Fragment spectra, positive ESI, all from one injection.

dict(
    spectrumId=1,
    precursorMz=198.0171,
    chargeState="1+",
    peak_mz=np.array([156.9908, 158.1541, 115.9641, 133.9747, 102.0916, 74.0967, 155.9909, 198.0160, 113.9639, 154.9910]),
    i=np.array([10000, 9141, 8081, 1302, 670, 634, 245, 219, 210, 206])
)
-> Unassigned. Eluted at 5.3 min.

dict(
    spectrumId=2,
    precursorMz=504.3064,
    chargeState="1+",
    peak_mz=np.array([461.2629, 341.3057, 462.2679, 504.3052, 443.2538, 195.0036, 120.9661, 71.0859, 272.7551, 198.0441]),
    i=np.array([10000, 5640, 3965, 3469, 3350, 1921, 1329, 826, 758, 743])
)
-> Probably LPE 18:0, C23H48NO7P, as [M+Na]+. This scan alone may not settle the call. (p = 0.71). Eluted at 5.3 min.
Assigned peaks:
  504.3052 C23H48NNaO7P+ precursor
  461.2629 C21H43NaO7P+ loss of C2H5N
  443.2538 C21H41NaO6P+ loss of C2H7NO
  341.3057 C21H41O3+ loss of C2H7NNaO4P
  195.0036 C3H9NaO6P+
  71.0859 C5H11+

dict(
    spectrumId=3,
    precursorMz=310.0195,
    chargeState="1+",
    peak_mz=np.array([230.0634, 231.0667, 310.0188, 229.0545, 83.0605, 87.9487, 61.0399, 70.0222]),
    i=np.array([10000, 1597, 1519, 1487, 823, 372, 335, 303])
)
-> Neutral losses: SO3 to 230.0634. Fragments with one fitting formula: 83.0605 C4H7N2+. Eluted at 3.3 min.

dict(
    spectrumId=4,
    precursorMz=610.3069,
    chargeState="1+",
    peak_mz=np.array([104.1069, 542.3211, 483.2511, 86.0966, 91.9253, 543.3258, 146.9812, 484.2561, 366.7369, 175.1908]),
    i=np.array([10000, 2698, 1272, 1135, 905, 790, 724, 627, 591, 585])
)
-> Fragments with one fitting formula: 104.1069 C5H14NO+, 86.0966 C5H12N+. Commonly read as 104.1069 (choline), though other structures fit. Eluted at 5.0 min.

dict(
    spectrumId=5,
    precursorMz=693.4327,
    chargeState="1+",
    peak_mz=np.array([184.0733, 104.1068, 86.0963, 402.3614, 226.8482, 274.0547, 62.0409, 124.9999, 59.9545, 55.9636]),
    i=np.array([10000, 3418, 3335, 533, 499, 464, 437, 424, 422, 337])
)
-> Fragments with one fitting formula: 104.1068 C5H14NO+, 86.0963 C5H12N+. Commonly read as 104.1068 (choline), though other structures fit. Eluted at 5.4 min.

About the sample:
Organism or sample type: Rattus norvegicus
Mass spectrometer: Q Exactive
Preparation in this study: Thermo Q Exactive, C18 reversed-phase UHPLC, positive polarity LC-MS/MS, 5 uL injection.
Method: C18 RP-UHPLC, Q Exactive, positive mode
Material: plasma
